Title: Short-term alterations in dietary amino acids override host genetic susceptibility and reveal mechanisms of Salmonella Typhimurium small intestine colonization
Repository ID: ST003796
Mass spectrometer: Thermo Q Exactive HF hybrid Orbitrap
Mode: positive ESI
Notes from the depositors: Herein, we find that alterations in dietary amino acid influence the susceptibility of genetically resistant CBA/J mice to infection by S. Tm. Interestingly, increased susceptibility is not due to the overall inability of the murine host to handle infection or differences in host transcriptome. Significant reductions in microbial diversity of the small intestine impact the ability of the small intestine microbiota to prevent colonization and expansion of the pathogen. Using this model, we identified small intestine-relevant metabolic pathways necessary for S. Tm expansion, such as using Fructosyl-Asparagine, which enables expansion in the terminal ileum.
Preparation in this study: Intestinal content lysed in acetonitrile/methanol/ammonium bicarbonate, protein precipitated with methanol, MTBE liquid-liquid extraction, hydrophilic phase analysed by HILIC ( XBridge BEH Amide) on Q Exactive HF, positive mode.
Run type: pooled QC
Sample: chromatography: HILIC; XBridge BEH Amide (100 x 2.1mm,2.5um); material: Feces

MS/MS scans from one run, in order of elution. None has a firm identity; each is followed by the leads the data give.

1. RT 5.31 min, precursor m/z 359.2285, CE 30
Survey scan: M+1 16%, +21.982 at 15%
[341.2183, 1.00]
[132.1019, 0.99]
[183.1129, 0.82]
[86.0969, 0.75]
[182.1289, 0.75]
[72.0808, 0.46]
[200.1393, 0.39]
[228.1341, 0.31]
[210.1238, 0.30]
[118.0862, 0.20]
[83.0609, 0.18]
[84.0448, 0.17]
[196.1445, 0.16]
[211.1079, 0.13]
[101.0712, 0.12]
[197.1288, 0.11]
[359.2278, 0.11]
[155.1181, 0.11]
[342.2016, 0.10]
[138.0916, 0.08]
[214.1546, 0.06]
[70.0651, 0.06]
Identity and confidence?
Tentatively Gln-Val-Leu, CC(C)CC(NC(=O)C(NC(=O)C(N)CCC(N)=O)C(C)C)C(=O)O or a related isomer (C16H30N4O5, [M+H]+).
Structure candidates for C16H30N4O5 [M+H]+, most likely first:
Gln-Val-Leu, CC(C)CC(NC(=O)C(NC(=O)C(N)CCC(N)=O)C(C)C)C(=O)O (33%)
Gln-Val-Ile, CCC(C)C(NC(=O)C(NC(=O)C(N)CCC(N)=O)C(C)C)C(=O)O (12%)
not listed (55%)
Annotated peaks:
m/z 70.0651 C4H8N+
m/z 72.0808 C4H10N+
m/z 83.0609 C4H7N2+
m/z 84.0448 C4H6NO+
m/z 86.0969 C5H12N+
m/z 101.0712 C4H9N2O+
m/z 118.0862 C5H12NO2+
m/z 132.1019 C6H14NO2+
m/z 138.0916 C8H12NO+
m/z 155.1181 C8H15N2O+
m/z 182.1289 C9H16N3O+ (C7H15NO4 lost)
m/z 183.1129 C9H15N2O2+ (C7H16N2O3 lost)
m/z 196.1445 C10H18N3O+ (C6H13NO4 lost)
m/z 197.1288 C10H17N2O2+ (C6H14N2O3 lost)
m/z 200.1393 C9H18N3O2+ (C7H13NO3 lost)
m/z 210.1238 C10H16N3O2+ (C6H15NO3 lost)
m/z 211.1079 C10H15N2O3+ (C6H16N2O2 lost)
m/z 214.1546 C10H20N3O2+ (C6H11NO3 lost)
m/z 228.1341 C10H18N3O3+ (C6H13NO2 lost)
m/z 341.2183 C16H29N4O4+ (H2O lost)
m/z 359.2278 C16H31N4O5+ precursor

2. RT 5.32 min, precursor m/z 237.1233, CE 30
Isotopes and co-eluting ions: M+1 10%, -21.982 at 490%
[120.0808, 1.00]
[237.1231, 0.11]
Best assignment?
C12H17N2O3+; most likely C12H16N2O3 as [M+H]+. No structure assigned. Likely class: Carboxylic acids and derivatives. A better scan would help confirm this.
Structure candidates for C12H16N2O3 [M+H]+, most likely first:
Ala-phe, CC(N)C(=O)NC(Cc1ccccc1)C(=O)O (28%)
not listed (72%)
Annotated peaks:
m/z 120.0808 C8H10N+ (C4H7NO3 lost)
m/z 237.1231 C12H17N2O3+ precursor

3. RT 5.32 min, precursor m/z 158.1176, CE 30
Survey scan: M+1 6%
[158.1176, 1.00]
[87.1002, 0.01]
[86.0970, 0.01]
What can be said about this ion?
Ion formula probably C8H16NO2+. A better scan would help confirm this.

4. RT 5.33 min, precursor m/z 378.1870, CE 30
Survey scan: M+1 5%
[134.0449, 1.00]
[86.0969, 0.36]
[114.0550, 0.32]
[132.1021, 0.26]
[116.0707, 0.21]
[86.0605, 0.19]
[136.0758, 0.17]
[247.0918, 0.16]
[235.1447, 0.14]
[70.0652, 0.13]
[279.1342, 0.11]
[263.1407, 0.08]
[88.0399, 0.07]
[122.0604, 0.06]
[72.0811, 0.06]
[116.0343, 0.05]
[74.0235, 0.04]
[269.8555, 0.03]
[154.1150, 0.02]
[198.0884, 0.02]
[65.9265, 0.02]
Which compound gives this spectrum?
Low-mass fragments fit 136.0758 C8H10NO+, 132.1021 C6H14NO2+, 122.0604 C7H8NO+, 116.0707 C5H10NO2+, 114.0550 C5H8NO2+, 86.0969 C5H12N+, 86.0605 C4H8NO+, 72.0811 C4H10N+, 70.0652 C4H8N+. No confident formula. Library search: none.

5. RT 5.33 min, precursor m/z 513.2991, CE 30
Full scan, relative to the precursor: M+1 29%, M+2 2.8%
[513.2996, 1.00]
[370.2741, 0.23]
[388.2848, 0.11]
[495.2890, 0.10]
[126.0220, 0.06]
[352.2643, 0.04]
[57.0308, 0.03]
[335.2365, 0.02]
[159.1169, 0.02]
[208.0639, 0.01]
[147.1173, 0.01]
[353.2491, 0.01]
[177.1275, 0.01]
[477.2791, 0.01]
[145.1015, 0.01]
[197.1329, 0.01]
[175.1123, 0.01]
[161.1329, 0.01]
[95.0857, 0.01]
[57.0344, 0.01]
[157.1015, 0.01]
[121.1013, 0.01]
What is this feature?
C26H45N2O6S+; most likely C26H44N2O6S as [M+H]+. No structure assigned. Likely class: Steroids and steroid derivatives.
Annotated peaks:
m/z 57.0344 C3H5O+
m/z 95.0857 C7H11+
m/z 126.0220 C2H8NO3S+
m/z 145.1015 C11H13+
m/z 147.1173 C11H15+
m/z 159.1169 C12H15+
m/z 161.1329 C12H17+
m/z 175.1123 C12H15O+
m/z 177.1275 C12H17O+
m/z 197.1329 C15H17+
m/z 208.0639 C7H14NO4S+
m/z 352.2643 C24H34NO+ (C2H11NO5S lost)
m/z 370.2741 C24H36NO2+ (C2H9NO4S lost)
m/z 388.2848 C24H38NO3+ (C2H7NO3S lost)
m/z 477.2791 C26H41N2O4S+ (2 H2O lost)
m/z 495.2890 C26H43N2O5S+ (H2O lost)
m/z 513.2996 C26H45N2O6S+ precursor

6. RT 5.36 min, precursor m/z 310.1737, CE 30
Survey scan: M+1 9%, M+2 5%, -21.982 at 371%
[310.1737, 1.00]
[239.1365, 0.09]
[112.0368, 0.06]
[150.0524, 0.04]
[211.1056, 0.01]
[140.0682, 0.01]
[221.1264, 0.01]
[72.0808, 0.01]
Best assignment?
Tentatively Val-Val-Ala, CC(NC(=O)C(NC(=O)C(N)C(C)C)C(C)C)C(=O)O or a related isomer (C13H25N3O4, [M+Na]+).
Structure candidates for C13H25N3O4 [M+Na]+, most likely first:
Val-Val-Ala, CC(NC(=O)C(NC(=O)C(N)C(C)C)C(C)C)C(=O)O (57%)
not listed (43%)
Annotated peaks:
m/z 72.0808 C4H10N+
m/z 112.0368 C3H7NNaO2+ (C10H18N2O2 lost)
m/z 140.0682 C5H11NNaO2+ (C8H14N2O2 lost)
m/z 150.0524 C6H9NNaO2+ (C7H16N2O2 lost)
m/z 211.1056 C8H16N2NaO3+ (C5H9NO lost)
m/z 221.1264 C10H18N2NaO2+ (C3H7NO2 lost)
m/z 239.1365 C10H20N2NaO3+ (C3H5NO lost)
m/z 310.1737 C13H25N3NaO4+ precursor

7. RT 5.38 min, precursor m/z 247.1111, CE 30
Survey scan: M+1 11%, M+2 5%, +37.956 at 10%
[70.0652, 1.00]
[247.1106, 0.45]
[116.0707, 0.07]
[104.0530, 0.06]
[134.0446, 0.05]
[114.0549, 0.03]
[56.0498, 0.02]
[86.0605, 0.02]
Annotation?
[M+H]+ of C10H18N2O3S; probably Methionylproline, CSCCC(N)C(=O)N1CCCC1C(=O)O or a near isomer. Likely class: Carboxylic acids and derivatives.
Structure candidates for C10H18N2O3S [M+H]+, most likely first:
Methionylproline, CSCCC(N)C(=O)N1CCCC1C(=O)O (72%)
Prolyl-Methionine, CSCCC(NC(=O)C1CCCN1)C(=O)O (4%)
not listed (24%)
Annotated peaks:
m/z 70.0652 C4H8N+ (C6H11NO3S lost)
m/z 104.0530 C4H10NS+ (C6H9NO3 lost)
m/z 116.0707 C5H10NO2+ (C5H9NOS lost)
m/z 247.1106 C10H19N2O3S+ precursor

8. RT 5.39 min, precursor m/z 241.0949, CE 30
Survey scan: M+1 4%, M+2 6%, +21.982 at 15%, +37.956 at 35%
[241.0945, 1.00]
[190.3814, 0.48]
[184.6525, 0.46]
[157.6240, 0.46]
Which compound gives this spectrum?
Composition C9H18KN2O3+; not identified further. Another ion of the same compound would help confirm this.

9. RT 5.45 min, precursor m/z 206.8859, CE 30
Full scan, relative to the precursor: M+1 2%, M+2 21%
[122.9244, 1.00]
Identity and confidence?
Reads as inorganic or metal-containing ion. A better scan would help confirm this.

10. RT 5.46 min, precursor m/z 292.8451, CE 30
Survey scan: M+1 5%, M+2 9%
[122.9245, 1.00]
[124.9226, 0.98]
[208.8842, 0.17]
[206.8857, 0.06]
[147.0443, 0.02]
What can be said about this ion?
Reads as inorganic or metal-containing ion.

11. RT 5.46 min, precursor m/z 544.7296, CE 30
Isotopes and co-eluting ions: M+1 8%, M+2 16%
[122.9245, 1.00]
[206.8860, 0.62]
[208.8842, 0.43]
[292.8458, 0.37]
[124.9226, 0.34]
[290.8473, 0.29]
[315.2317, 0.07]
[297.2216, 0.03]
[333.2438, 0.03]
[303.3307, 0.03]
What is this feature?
Reads as inorganic or metal-containing ion.

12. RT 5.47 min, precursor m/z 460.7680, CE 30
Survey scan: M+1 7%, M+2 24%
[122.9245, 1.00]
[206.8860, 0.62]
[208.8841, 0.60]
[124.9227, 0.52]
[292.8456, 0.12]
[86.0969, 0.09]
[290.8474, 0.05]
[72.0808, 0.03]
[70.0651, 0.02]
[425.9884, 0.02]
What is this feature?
Reads as inorganic or metal-containing ion.

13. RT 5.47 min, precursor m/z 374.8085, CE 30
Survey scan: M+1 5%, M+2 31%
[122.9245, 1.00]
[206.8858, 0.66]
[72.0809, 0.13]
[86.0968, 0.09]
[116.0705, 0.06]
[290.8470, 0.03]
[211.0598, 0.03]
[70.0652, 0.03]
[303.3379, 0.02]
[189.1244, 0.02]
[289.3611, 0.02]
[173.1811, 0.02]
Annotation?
Reads as inorganic or metal-containing ion.

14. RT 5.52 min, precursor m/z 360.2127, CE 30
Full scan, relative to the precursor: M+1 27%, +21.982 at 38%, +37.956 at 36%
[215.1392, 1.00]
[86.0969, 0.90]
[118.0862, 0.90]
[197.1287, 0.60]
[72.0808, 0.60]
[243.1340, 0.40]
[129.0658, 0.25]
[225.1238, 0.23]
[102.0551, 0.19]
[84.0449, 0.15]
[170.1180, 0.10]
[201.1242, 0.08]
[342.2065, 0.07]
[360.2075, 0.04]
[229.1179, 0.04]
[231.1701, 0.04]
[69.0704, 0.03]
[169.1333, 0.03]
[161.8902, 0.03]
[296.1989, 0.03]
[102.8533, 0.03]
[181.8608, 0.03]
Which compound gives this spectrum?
Tentatively Glu-Ile-Val, CCC(C)C(NC(=O)C(N)CCC(=O)O)C(=O)NC(C(=O)O)C(C)C or a related isomer (C16H29N3O6, [M+H]+). Likely class: Polypeptides.
Structure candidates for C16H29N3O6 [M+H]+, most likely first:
Glu-Ile-Val, CCC(C)C(NC(=O)C(N)CCC(=O)O)C(=O)NC(C(=O)O)C(C)C (34%)
Glu-Leu-Val, CC(C)CC(NC(=O)C(N)CCC(=O)O)C(=O)NC(C(=O)O)C(C)C (9%)
not listed (57%)
Annotated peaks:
m/z 72.0808 C4H10N+
m/z 84.0449 C4H6NO+
m/z 86.0969 C5H12N+
m/z 102.0551 C4H8NO2+
m/z 118.0862 C5H12NO2+
m/z 129.0658 C5H9N2O2+
m/z 170.1180 C9H16NO2+ (C7H14N2O4 lost)
m/z 197.1287 C10H17N2O2+ (C6H13NO4 lost)
m/z 201.1242 C9H17N2O3+ (C7H13NO3 lost)
m/z 215.1392 C10H19N2O3+ (C6H11NO3 lost)
m/z 225.1238 C11H17N2O3+ (C5H13NO3 lost)
m/z 243.1340 C11H19N2O4+ (C5H11NO2 lost)

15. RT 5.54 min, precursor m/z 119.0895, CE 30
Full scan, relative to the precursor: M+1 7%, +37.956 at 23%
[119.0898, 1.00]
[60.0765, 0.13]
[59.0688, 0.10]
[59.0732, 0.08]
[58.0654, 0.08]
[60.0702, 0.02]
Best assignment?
Losses from the precursor: C2H4O2 to 59.0688. No confident formula. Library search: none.

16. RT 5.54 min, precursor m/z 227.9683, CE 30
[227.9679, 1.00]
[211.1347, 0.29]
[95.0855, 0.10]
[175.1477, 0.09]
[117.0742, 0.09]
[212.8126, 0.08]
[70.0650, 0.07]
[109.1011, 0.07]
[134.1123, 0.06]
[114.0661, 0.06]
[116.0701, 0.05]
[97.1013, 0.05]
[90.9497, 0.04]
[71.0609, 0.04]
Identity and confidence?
No confident formula. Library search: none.

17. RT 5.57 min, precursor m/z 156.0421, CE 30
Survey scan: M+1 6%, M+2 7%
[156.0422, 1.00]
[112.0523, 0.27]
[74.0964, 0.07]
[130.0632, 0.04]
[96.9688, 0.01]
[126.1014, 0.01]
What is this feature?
Losses from the precursor: CO2 to 112.0523. Ranked ion formulas (unconfirmed): C3H11NO4P+, score 0.45. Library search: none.

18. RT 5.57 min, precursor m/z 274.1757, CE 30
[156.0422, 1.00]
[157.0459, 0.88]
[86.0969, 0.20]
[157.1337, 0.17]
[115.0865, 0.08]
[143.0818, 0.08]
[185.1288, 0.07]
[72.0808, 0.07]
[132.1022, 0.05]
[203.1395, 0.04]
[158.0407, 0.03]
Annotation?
Ion formula probably C12H24N3O4+. Another ion of the same compound would help confirm this. The spectrum may be mixed.
Annotated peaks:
m/z 72.0808 C4H10N+
m/z 86.0969 C5H12N+ (C7H12N2O4 lost)
m/z 115.0865 C5H11N2O+ (C7H13NO3 lost)
m/z 132.1022 C6H14NO2+ (C6H10N2O2 lost)
m/z 143.0818 C6H11N2O2+ (C6H13NO2 lost)
m/z 156.0422 C7H8O4+•
m/z 157.1337 C8H17N2O+ (C4H7NO3 lost)
m/z 185.1288 C9H17N2O2+ (C3H7NO2 lost)
m/z 203.1395 C9H19N2O3+ (C3H5NO lost)

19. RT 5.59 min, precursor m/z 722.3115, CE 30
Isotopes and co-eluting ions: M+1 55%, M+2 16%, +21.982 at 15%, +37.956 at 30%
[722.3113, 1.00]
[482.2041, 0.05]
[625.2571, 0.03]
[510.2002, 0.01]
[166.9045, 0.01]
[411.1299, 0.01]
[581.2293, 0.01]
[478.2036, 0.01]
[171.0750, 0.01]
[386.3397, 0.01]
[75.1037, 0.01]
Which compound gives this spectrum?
C30H49KN7O11+; most likely C30H49N7O11 as [M+K]+. No structure assigned. Another ion of the same compound would help confirm this.
Annotated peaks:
m/z 411.1299 C19H23O10+
m/z 510.2002 C25H33KN3O6+
m/z 722.3113 C30H49KN7O11+ precursor

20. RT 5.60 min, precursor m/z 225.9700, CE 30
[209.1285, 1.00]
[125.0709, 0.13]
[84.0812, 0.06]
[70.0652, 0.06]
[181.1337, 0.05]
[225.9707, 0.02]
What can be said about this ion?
No confident formula. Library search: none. The spectrum may be mixed.

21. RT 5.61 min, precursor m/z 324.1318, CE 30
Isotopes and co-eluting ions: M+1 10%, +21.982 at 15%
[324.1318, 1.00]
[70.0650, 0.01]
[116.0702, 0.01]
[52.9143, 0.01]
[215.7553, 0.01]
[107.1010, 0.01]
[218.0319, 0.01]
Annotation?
Ion formula probably C13H23KN3O4+. Another ion of the same compound would help confirm this.

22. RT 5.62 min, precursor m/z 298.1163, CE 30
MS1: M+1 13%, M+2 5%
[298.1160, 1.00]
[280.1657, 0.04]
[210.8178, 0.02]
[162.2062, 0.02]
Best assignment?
Composition C11H21KN3O4+; not identified further. Another ion of the same compound would help confirm this.
